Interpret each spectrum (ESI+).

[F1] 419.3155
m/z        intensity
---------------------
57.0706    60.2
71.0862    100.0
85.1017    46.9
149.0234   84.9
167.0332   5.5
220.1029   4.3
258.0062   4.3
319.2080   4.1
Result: C26H43O4+; most likely C26H42O4 as [M+H]+. No structure assigned. Likely class: Benzene and substituted derivatives. Observed at 187 s.
Chance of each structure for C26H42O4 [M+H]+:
Diisononyl phthalate, CC(C)CCCCCCOC(=O)c1ccccc1C(=O)OCCCCCCC(C)C: 0.30
Bis(3,5,5-trimethylhexyl) phthalate, CC(CCOC(=O)c1ccccc1C(=O)OCCC(C)CC(C)(C)C)CC(C)(C)C: 0.05
bis(2,4-dimethylheptyl) benzene-1,2-dicarboxylate, CCCC(C)CC(C)COC(=O)c1ccccc1C(=O)OCC(C)CC(C)CCC: 0.03
other: 0.62
Assigned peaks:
57.0706 C4H9+
71.0862 C5H11+
85.1017 C6H13+
149.0234 C8H5O3+

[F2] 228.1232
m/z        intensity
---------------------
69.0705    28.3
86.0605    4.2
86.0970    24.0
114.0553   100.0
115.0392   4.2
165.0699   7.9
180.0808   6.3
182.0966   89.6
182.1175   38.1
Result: Best ion formula, uncertain: C11H18NO4+. Likely class: Carboxylic acids and derivatives. Observed at 197 s.
Assigned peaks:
69.0705 C5H9+
86.0605 C4H8NO+
86.0970 C5H12N+
114.0553 C5H8NO2+
115.0392 C5H7O3+
182.1175 C10H16NO2+ (loss of CH2O2)

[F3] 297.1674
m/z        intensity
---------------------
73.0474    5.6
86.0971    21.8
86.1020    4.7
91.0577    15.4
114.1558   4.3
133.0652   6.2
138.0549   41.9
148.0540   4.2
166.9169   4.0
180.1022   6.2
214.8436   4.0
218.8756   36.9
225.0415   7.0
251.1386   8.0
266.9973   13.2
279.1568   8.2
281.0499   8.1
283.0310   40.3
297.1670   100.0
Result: Neutral losses: H2O to 279.1568. Observed at 197 s.

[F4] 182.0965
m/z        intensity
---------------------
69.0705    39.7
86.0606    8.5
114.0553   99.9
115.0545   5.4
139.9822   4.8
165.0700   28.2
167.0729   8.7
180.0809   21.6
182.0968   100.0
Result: Ion formula C13H12N+; adduct and structure open. Observed at 199 s.

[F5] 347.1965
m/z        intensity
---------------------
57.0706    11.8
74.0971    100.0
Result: C19H27N2O4+; most likely C19H26N2O4 as [M+H]+. No structure assigned. A better scan would help confirm this. Observed at 200 s.
Assigned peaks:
57.0706 C4H9+
74.0971 C4H12N+

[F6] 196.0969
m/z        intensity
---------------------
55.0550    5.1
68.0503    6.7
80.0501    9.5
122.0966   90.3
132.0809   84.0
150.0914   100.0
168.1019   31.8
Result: [M+H]+ of C10H13NO3; best candidate, uncertain: 2-(2-formylpyrrol-1-yl)-3-methylbutanoic acid, CC(C)C(C(=O)O)n1cccc1C=O. Observed at 200 s.
Chance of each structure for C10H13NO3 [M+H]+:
2-(2-formylpyrrol-1-yl)-3-methylbutanoic acid, CC(C)C(C(=O)O)n1cccc1C=O: 0.56
5-formyl-4-(2-methylpropyl)-1H-pyrrole-3-carboxylic acid, CC(C)Cc1c(C(=O)O)c[nH]c1C=O: 0.04
3-tert-butyl-4-formyl-1H-pyrrole-2-carboxylic acid, CC(C)(C)c1c(C=O)c[nH]c1C(=O)O: 0.03
other: 0.37
Assigned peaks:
55.0550 C4H7+
68.0503 C4H6N+
80.0501 C5H6N+
122.0966 C8H12N+ (loss of C2H2O3)
132.0809 C9H10N+ (loss of CH2O2 + H2O)
150.0914 C9H12NO+ (loss of CH2O2)
168.1019 C9H14NO2+ (loss of CO)

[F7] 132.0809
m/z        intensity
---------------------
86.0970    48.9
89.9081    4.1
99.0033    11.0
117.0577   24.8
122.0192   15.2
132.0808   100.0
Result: Ion formula C9H10N+; adduct and structure open. May be an in-source fragment. Observed at 201 s.

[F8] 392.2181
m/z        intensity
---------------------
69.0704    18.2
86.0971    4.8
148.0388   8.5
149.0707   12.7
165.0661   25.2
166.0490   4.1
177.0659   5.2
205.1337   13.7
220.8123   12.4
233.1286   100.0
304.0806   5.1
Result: Best ion formula, uncertain: C20H30N3O5+. Likely class: Carboxylic acids and derivatives. Observed at 202 s.
Assigned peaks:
69.0704 C5H9+
86.0971 C5H12N+
148.0388 C8H6NO2+
149.0707 C8H9N2O+
165.0661 C8H9N2O2+
177.0659 C9H9N2O2+
205.1337 C12H17N2O+
233.1286 C13H17N2O2+

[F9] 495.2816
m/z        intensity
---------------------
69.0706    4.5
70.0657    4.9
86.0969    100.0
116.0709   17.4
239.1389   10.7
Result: Best ion formula, uncertain: C24H39N4O7+. Observed at 205 s.
Assigned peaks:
69.0706 C5H9+
70.0657 C4H8N+
86.0969 C5H12N+
116.0709 C5H10NO2+
239.1389 C12H19N2O3+

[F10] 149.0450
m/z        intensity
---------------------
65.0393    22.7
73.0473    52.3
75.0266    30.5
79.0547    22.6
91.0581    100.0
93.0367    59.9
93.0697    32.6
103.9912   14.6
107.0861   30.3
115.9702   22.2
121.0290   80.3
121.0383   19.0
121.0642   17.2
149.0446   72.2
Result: By mass alone: 79.0547 C6H7+. Observed at 206 s.

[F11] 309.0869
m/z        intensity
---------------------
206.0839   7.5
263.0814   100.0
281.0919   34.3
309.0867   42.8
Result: Likely Flazin, O=C(O)c1cc2c([nH]c3ccccc32)c(-c2ccc(CO)o2)n1 (C17H12N2O4, [M+H]+). Observed at 207 s.
Chance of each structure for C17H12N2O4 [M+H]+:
Flazin, O=C(O)c1cc2c([nH]c3ccccc32)c(-c2ccc(CO)o2)n1: 0.76
other: 0.24
Assigned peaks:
263.0814 C16H11N2O2+ (loss of CH2O2)
281.0919 C16H13N2O3+ (loss of CO)
309.0867 C17H13N2O4+ (precursor)

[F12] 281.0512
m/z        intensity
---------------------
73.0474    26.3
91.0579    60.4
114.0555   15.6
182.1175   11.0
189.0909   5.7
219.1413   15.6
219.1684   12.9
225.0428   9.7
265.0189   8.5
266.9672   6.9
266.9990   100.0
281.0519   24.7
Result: Likely siloxane background ion. Observed at 208 s.

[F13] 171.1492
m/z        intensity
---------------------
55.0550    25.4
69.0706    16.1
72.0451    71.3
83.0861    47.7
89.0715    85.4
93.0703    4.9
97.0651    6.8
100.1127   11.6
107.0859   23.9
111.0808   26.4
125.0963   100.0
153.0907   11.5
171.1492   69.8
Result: C9H19N2O+; most likely C9H18N2O as [M+H]+. No structure assigned. A better scan would help confirm this. Observed at 208 s.
Chance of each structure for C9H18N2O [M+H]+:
3-Cyclohexyl-1,1-dimethylurea, CN(C)C(=O)NC1CCCCC1: 0.15
1-Cyclohexyl-3-ethylurea, CCNC(=O)NC1CCCCC1: 0.04
other: 0.81
Assigned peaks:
55.0550 C4H7+
69.0706 C5H9+
72.0451 C3H6NO+ (loss of C6H13N)
83.0861 C6H11+ (loss of C3H8N2O)
89.0715 C3H9N2O+ (loss of C6H10)
93.0703 C7H9+ (loss of C2H10N2O)
97.0651 C6H9O+ (loss of C3H10N2)
100.1127 C6H14N+ (loss of C3H5NO)
107.0859 C8H11+ (loss of CH8N2O)
111.0808 C7H11O+ (loss of C2H8N2)
125.0963 C8H13O+ (loss of CH6N2)
171.1492 C9H19N2O+ (precursor)

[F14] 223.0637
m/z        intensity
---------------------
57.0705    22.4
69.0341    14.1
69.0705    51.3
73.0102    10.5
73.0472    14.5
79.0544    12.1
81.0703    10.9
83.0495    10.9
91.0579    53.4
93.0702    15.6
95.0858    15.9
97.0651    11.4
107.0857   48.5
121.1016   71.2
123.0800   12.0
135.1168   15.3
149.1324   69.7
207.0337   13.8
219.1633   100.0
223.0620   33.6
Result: Likely siloxane background ion. A better scan would help confirm this. Observed at 209 s.

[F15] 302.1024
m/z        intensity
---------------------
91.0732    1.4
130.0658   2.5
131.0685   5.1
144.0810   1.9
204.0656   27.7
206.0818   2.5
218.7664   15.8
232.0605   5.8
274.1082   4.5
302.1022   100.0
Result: Best ion formula, uncertain: C16H16NO5+. A better scan would help confirm this. Observed at 209 s.
Assigned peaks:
130.0658 C9H8N+
144.0810 C10H10N+
204.0656 C11H10NO3+ (loss of C5H6O2)
206.0818 C11H12NO3+ (loss of C5H4O2)
232.0605 C12H10NO4+ (loss of C4H6O)
274.1082 C15H16NO4+ (loss of CO)
302.1022 C16H16NO5+ (precursor)

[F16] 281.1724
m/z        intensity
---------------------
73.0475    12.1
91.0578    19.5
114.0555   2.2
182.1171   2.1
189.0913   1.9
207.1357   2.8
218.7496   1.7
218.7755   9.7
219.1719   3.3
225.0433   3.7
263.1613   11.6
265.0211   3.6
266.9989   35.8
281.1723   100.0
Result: Likely siloxane background ion. Observed at 209 s.

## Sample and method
Organisms in the study include: Botrytis cinerea, Bacillus subtilis
Instrument: Q Exactive HF
This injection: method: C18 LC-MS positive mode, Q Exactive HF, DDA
Project: Botrytis-Bacillus - Interaction
